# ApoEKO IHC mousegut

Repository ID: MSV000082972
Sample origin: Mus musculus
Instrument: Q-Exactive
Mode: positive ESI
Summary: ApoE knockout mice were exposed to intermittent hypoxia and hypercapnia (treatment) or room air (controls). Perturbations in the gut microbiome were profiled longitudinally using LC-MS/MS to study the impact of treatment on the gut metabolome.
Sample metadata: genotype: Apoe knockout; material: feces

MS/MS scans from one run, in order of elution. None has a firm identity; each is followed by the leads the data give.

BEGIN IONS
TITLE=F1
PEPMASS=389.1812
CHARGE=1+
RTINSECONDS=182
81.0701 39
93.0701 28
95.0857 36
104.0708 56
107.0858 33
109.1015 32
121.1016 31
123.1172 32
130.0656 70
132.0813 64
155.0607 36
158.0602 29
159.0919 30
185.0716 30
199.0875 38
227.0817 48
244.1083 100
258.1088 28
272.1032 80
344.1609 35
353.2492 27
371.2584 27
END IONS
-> Losses from the precursor: CH3NO to 344.1609. Fragments with one fitting formula: 159.0919 C10H11N2+, 132.0813 C9H10N+, 130.0656 C9H8N+, 123.1172 C9H15+, 109.1015 C8H13+, 107.0858 C8H11+, 104.0708 C4H10NO2+, 95.0857 C7H11+, 93.0701 C7H9+, 81.0701 C6H9+. Often a marker: 159.0919 (tryptophan immonium), 130.0656 (indole methylene); isomers are possible. No confident formula. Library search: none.

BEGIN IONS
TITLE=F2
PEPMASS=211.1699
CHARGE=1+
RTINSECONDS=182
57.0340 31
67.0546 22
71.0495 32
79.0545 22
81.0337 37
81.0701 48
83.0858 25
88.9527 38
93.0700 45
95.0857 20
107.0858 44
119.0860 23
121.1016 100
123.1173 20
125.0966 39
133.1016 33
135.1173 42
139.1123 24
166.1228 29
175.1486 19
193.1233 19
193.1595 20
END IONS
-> Losses from the precursor: H2O to 193.1595, 2 H2O to 175.1486. Fragments with one fitting formula: 166.1228 C10H16NO+, 139.1123 C9H15O+, 135.1173 C10H15+, 125.0966 C8H13O+, 123.1173 C9H15+, 107.0858 C8H11+, 95.0857 C7H11+, 93.0700 C7H9+, 83.0858 C6H11+, 81.0701 C6H9+, 81.0337 C5H5O+, 79.0545 C6H7+, 71.0495 C4H7O+, 67.0546 C5H7+, 57.0340 C3H5O+. No confident formula. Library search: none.

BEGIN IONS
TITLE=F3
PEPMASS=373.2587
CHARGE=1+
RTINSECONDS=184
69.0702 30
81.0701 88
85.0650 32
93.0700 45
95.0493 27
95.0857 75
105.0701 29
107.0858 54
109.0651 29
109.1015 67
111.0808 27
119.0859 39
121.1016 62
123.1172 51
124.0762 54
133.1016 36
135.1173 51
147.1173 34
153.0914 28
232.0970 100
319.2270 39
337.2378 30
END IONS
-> Losses from the precursor: 2 H2O to 337.2378, 3 H2O to 319.2270. Fragments with one fitting formula: 153.0914 C9H13O2+, 147.1173 C11H15+, 135.1173 C10H15+, 133.1016 C10H13+, 124.0762 C7H10NO+, 123.1172 C9H15+, 119.0859 C9H11+, 111.0808 C7H11O+, 109.1015 C8H13+, 109.0651 C7H9O+, 107.0858 C8H11+, 105.0701 C8H9+, 95.0857 C7H11+, 95.0493 C6H7O+, 93.0700 C7H9+, 85.0650 C5H9O+, 81.0701 C6H9+, 69.0702 C5H9+. No confident formula. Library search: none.

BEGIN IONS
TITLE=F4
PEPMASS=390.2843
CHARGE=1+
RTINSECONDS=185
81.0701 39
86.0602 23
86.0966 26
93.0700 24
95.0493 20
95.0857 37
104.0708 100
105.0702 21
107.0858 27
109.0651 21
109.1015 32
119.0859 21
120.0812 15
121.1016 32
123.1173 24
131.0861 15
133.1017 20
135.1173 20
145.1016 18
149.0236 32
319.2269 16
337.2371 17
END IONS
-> Candidate ion formulas, none certain: C20H40NO6+ (100% of fragment height). Under C20H40NO6+: peaks explained: 337.2371 C20H33O4+, 319.2269 C20H31O3+, 149.0236 C8H5O3+, 145.1016 C11H13+, 135.1173 C10H15+, 133.1017 C10H13+, 131.0861 C10H11+, 123.1173 C9H15+, 119.0859 C9H11+, 109.1015 C8H13+, 109.0651 C7H9O+, 107.0858 C8H11+, 105.0702 C8H9+, 95.0857 C7H11+, 95.0493 C6H7O+, 93.0700 C7H9+, 81.0701 C6H9+. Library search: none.

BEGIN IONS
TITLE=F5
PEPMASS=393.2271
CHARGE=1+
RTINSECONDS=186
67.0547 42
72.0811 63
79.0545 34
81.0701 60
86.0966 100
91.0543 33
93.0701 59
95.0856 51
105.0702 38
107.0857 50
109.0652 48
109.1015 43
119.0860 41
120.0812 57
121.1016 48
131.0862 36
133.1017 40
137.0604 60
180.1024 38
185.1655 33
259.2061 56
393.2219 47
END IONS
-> Fragments with one fitting formula: 137.0604 C8H9O2+, 133.1017 C10H13+, 131.0862 C10H11+, 120.0812 C8H10N+, 119.0860 C9H11+, 109.1015 C8H13+, 109.0652 C7H9O+, 107.0857 C8H11+, 105.0702 C8H9+, 95.0856 C7H11+, 93.0701 C7H9+, 91.0543 C7H7+, 86.0966 C5H12N+, 81.0701 C6H9+, 79.0545 C6H7+, 72.0811 C4H10N+, 67.0547 C5H7+. Often a marker: 120.0812 (phenylalanine immonium), 91.0543 (benzyl or tropylium), 86.0966 (leucine or isoleucine immonium); isomers are possible. No confident formula. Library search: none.

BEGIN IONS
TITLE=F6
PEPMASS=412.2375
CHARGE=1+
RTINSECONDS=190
67.0546 42 C5H7+
69.0703 34 C5H9+
70.0655 30
79.0545 29 C6H7+
81.0701 71 C6H9+
83.0857 27 C6H11+
86.0966 48
93.0700 48 C7H9+
95.0857 49 C7H11+
97.1014 42 C7H13+
105.0702 31 C8H9+
107.0858 39 C8H11+
109.1016 39 C8H13+
119.0860 31 C9H11+
121.1015 30
125.0966 65 C8H13O+
133.1018 29 C10H13+
177.0551 45 C10H9O3+
189.1128 100 C9H17O4+
277.2166 80
279.2321 44
412.2406 34 C18H38NO7S+ precursor
END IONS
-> Tentative composition C18H38NO7S+. A better scan would help confirm this.

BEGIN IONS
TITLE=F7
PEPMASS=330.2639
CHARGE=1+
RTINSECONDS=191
57.0704 48 C4H9+
60.0449 39 C2H6NO+
67.0546 24 C5H7+
81.0701 40 C6H9+
82.0653 46 C5H8N+
91.0543 27 C7H7+
93.0700 31 C7H9+
94.0653 27 C6H8N+
95.0857 45 C7H11+
97.1014 23 C7H13+
107.0858 33 C8H11+
109.1015 28 C8H13+
119.0859 24 C9H11+
121.1016 28
125.0965 23 C8H13O+
133.1017 23 C10H13+
211.1123 53
267.1746 100
276.2325 33 C18H30NO+ (loss of 3 H2O)
277.2166 22 C18H29O2+ (loss of 2 H2O + NH3)
285.1849 42
294.2431 72 C18H32NO2+ (loss of 2 H2O)
END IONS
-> Tentative composition C18H36NO4+.

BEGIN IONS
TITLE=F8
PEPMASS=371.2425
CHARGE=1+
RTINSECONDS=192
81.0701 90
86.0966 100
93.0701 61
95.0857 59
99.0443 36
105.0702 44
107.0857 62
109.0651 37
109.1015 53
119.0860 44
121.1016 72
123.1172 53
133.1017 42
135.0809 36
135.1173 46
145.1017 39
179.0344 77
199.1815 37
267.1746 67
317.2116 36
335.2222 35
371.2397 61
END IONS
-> Losses from the precursor: 2 H2O to 335.2222, 3 H2O to 317.2116. Fragments with one fitting formula: 145.1017 C11H13+, 135.1173 C10H15+, 135.0809 C9H11O+, 133.1017 C10H13+, 123.1172 C9H15+, 119.0860 C9H11+, 109.1015 C8H13+, 109.0651 C7H9O+, 107.0857 C8H11+, 105.0702 C8H9+, 99.0443 C5H7O2+, 95.0857 C7H11+, 93.0701 C7H9+, 86.0966 C5H12N+, 81.0701 C6H9+. Often a marker: 86.0966 (leucine or isoleucine immonium); isomers are possible. No confident formula. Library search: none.

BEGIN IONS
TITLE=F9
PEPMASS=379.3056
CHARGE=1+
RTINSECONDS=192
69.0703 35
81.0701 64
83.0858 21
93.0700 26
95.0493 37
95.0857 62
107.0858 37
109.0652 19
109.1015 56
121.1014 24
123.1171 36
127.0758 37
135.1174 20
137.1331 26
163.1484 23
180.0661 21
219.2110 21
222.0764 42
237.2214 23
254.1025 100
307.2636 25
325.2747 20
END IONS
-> Losses from the precursor: 3 H2O to 325.2747. Fragments with one fitting formula: 163.1484 C12H19+, 137.1331 C10H17+, 135.1174 C10H15+, 127.0758 C7H11O2+, 123.1171 C9H15+, 109.1015 C8H13+, 109.0652 C7H9O+, 107.0858 C8H11+, 95.0857 C7H11+, 95.0493 C6H7O+, 93.0700 C7H9+, 83.0858 C6H11+, 81.0701 C6H9+, 69.0703 C5H9+. No confident formula. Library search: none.

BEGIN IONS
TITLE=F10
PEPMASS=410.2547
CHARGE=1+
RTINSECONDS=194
67.0546 36 C5H7+
69.0702 34 C5H9+
81.0701 51 C6H9+
85.0286 100 C4H5O2+
86.0966 29 C5H12N+
93.0700 44 C7H9+
95.0856 71 C7H11+
105.0702 33 C8H9+
107.0858 40 C8H11+
109.0652 32 C7H9O+
109.1015 34 C8H13+
119.0859 30 C9H11+
123.0444 36 C7H7O2+
133.1017 39 C10H13+
149.0964 30 C10H13O+
151.1121 48 C10H15O+
177.0551 63 C10H9O3+
249.1485 32 C15H21O3+
277.2161 46 C18H29O2+
279.2319 48 C18H31O2+
393.2237 31
410.2531 73 C22H36NO6+ precursor
END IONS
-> Tentative composition C22H36NO6+.

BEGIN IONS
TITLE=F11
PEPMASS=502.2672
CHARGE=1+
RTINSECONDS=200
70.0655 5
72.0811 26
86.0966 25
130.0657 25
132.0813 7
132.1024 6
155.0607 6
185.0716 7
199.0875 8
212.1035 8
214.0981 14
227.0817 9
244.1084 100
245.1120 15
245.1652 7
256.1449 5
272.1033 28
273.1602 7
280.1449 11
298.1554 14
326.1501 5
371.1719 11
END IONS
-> Fragments with one fitting formula: 132.1024 C6H14NO2+, 132.0813 C9H10N+, 130.0657 C9H8N+, 86.0966 C5H12N+, 72.0811 C4H10N+, 70.0655 C4H8N+. Often a marker: 130.0657 (indole methylene), 86.0966 (leucine or isoleucine immonium); isomers are possible. No confident formula. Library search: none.

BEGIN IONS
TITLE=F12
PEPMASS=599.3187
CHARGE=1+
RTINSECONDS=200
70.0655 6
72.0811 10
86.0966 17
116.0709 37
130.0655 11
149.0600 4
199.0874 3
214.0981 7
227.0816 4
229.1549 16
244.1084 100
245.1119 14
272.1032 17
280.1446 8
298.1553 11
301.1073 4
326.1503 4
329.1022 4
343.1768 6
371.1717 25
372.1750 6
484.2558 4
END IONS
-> Fragments with one fitting formula: 130.0655 C9H8N+, 116.0709 C5H10NO2+, 86.0966 C5H12N+, 72.0811 C4H10N+, 70.0655 C4H8N+. Often a marker: 86.0966 (leucine or isoleucine immonium); isomers are possible. No confident formula. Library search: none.

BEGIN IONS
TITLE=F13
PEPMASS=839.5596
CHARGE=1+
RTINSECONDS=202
70.0655 35 C4H8N+
72.0811 13 C4H10N+
86.0966 100 C5H12N+
87.0999 7
120.0810 10 C8H10N+
136.0764 6 C8H10NO+
157.1339 12 C8H17N2O+
185.1290 17 C9H17N2O2+
187.1446 18 C9H19N2O2+
197.1290 13 C10H17N2O2+
199.1811 26 C11H23N2O+
215.1393 54 C10H19N2O3+
227.1758 19 C12H23N2O2+
268.1657 8 C13H22N3O3+
286.1764 35 C13H24N3O4+
298.2124 11 C15H28N3O3+
310.2129 21 C16H28N3O3+
328.2236 11 C16H30N3O4+
381.2502 14
399.2605 23
494.3344 14
512.3459 18 C25H46N5O6+
END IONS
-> Tentative composition C41H75N8O10+.

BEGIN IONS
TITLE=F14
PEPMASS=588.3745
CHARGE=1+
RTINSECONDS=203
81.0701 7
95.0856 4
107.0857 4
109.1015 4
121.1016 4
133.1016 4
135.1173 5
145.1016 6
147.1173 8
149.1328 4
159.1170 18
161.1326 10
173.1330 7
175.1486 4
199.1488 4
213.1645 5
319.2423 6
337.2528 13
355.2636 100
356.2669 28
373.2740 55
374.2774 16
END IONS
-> Likely formula C30H50O10 ([M+NH4]+, ion C30H54NO10+). Some main peaks are unassigned, so the spectrum may be mixed.

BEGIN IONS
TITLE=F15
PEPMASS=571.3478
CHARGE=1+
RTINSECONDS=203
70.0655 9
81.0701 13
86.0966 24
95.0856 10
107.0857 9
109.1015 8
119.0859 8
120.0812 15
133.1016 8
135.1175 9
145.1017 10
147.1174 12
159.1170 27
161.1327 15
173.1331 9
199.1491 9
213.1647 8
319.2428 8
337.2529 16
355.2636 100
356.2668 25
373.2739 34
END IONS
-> Fragments with one fitting formula: 173.1331 C13H17+, 161.1327 C12H17+, 159.1170 C12H15+, 147.1174 C11H15+, 145.1017 C11H13+, 135.1175 C10H15+, 133.1016 C10H13+, 120.0812 C8H10N+, 119.0859 C9H11+, 109.1015 C8H13+, 107.0857 C8H11+, 95.0856 C7H11+, 86.0966 C5H12N+, 81.0701 C6H9+, 70.0655 C4H8N+. Often a marker: 120.0812 (phenylalanine immonium), 86.0966 (leucine or isoleucine immonium); isomers are possible. No confident formula. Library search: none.

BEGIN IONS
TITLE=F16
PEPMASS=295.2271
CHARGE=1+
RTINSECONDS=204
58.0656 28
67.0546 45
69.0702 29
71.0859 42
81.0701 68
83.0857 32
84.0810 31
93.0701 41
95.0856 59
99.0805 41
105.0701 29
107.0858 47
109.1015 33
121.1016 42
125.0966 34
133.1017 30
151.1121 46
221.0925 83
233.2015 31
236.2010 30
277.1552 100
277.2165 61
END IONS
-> Losses from the precursor: H2O to 277.2165. Fragments with one fitting formula: 151.1121 C10H15O+, 133.1017 C10H13+, 125.0966 C8H13O+, 109.1015 C8H13+, 107.0858 C8H11+, 105.0701 C8H9+, 99.0805 C6H11O+, 95.0856 C7H11+, 93.0701 C7H9+, 84.0810 C5H10N+, 83.0857 C6H11+, 81.0701 C6H9+, 71.0859 C5H11+, 69.0702 C5H9+, 67.0546 C5H7+, 58.0656 C3H8N+. Often a marker: 84.0810 (lysine or pipecolate immonium); isomers are possible. No confident formula. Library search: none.

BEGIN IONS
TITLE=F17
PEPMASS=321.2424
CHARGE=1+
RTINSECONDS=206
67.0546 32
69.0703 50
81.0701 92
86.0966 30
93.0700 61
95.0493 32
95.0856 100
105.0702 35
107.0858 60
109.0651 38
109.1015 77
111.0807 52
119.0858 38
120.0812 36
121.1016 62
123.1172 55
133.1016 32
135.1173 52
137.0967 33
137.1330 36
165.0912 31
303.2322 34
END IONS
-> Losses from the precursor: H2O to 303.2322. Fragments with one fitting formula: 137.1330 C10H17+, 137.0967 C9H13O+, 135.1173 C10H15+, 133.1016 C10H13+, 123.1172 C9H15+, 120.0812 C8H10N+, 119.0858 C9H11+, 111.0807 C7H11O+, 109.1015 C8H13+, 109.0651 C7H9O+, 107.0858 C8H11+, 105.0702 C8H9+, 95.0856 C7H11+, 95.0493 C6H7O+, 93.0700 C7H9+, 86.0966 C5H12N+, 81.0701 C6H9+, 69.0703 C5H9+, 67.0546 C5H7+. Often a marker: 120.0812 (phenylalanine immonium), 86.0966 (leucine or isoleucine immonium); isomers are possible. No confident formula. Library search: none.

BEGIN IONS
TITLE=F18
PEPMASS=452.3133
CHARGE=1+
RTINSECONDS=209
67.0547 3 C5H7+
69.0703 3 C5H9+
81.0702 4 C6H9+
83.0606 3 C4H7N2+
84.0810 8 C5H10N+
93.0701 4 C7H9+
95.0605 10 C5H7N2+
95.0856 5 C7H11+
105.0702 3 C8H9+
107.0858 4 C8H11+
109.1015 4 C8H13+
110.0716 67 C5H8N3+
111.0750 3
112.0873 7 C5H10N3+
119.0860 3 C9H11+
121.1016 4
125.0966 4 C8H13O+
133.1017 3 C10H13+
156.0770 32 C6H10N3O2+
406.3068 18 C23H40N3O3+ (loss of CH2O2)
407.3121 5
452.3125 100 C24H42N3O5+ precursor
END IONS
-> Likely formula C24H41N3O5 ([M+H]+, ion C24H42N3O5+). Class: Carboxylic acids and derivatives.
Candidates for C24H41N3O5 [M+H]+, with the chance of each: O=C(O)CCCCCCCCCCCCCCCCC(=O)NC(Cc1cnc[nH]1)C(=O)O (in silico) 12% | O=C(CCCCCCCC1OC1CCCCCCCCO)NC(Cc1cnc[nH]1)C(=O)O (in silico) 4% | something else 84%

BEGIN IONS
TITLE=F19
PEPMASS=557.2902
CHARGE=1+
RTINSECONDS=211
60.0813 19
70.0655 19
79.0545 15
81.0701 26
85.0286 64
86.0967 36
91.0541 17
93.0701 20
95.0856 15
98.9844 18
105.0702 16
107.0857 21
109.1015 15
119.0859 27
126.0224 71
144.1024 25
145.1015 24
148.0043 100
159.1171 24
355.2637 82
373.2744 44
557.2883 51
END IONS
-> Fragments with one fitting formula: 159.1171 C12H15+, 145.1015 C11H13+, 144.1024 C7H14NO2+, 119.0859 C9H11+, 109.1015 C8H13+, 107.0857 C8H11+, 105.0702 C8H9+, 95.0856 C7H11+, 93.0701 C7H9+, 91.0541 C7H7+, 86.0967 C5H12N+, 85.0286 C4H5O2+, 81.0701 C6H9+, 79.0545 C6H7+, 70.0655 C4H8N+, 60.0813 C3H10N+. Often a marker: 91.0541 (benzyl or tropylium), 86.0967 (leucine or isoleucine immonium), 85.0286 (the acylcarnitine marker); isomers are possible. No confident formula. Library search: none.

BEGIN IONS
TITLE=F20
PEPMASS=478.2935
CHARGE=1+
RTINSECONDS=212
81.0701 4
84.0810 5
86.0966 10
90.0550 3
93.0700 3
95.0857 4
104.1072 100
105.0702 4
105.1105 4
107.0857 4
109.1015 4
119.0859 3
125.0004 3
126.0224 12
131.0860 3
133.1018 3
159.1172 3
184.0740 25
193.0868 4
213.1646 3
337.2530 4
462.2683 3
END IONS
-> Fragments with one fitting formula: 104.1072 C5H14NO+, 86.0966 C5H12N+. Often a marker: 104.1072 (choline); isomers are possible. Candidate ion formulas, none certain: C23H45NO7P+ (86% of fragment height). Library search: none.

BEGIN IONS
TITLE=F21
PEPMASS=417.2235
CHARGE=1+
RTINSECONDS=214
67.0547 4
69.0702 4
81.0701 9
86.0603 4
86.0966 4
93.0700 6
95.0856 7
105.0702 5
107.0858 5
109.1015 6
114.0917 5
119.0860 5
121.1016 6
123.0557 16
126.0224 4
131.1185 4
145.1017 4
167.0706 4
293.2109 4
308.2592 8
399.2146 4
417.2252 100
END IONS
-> Losses from the precursor: H2O to 399.2146. Fragments with one fitting formula: 145.1017 C11H13+, 131.1185 C6H15N2O+, 123.0557 C6H7N2O+, 119.0860 C9H11+, 114.0917 C6H12NO+, 109.1015 C8H13+, 107.0858 C8H11+, 105.0702 C8H9+, 95.0856 C7H11+, 93.0700 C7H9+, 86.0966 C5H12N+, 86.0603 C4H8NO+, 81.0701 C6H9+, 69.0702 C5H9+, 67.0547 C5H7+. Often a marker: 86.0966 (leucine or isoleucine immonium); isomers are possible. No confident formula. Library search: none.

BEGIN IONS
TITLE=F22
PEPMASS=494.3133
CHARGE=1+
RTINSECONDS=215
67.0546 22 C5H7+
81.0701 34 C6H9+
93.0700 31 C7H9+
95.0857 32 C7H11+
107.0858 22 C8H11+
109.1014 21 C8H13+
134.0605 28 C8H8NO+
135.1174 18 C10H15+
136.0763 28 C8H10NO+
151.1122 34 C10H15O+
159.1171 20 C12H15+
165.0550 27 C9H9O3+
182.0818 31 C9H12NO3+
245.1538 26 C16H21O2+
277.2160 19 C18H29O2+
287.1642 28 C18H23O3+
304.1908 20 C18H26NO3+
312.1961 100
313.1801 35
313.1995 30
330.2066 58 C20H28NO3+
376.2122 49 C21H30NO5+
END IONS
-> Tentative composition C27H44NO7+. A better scan would help confirm this.
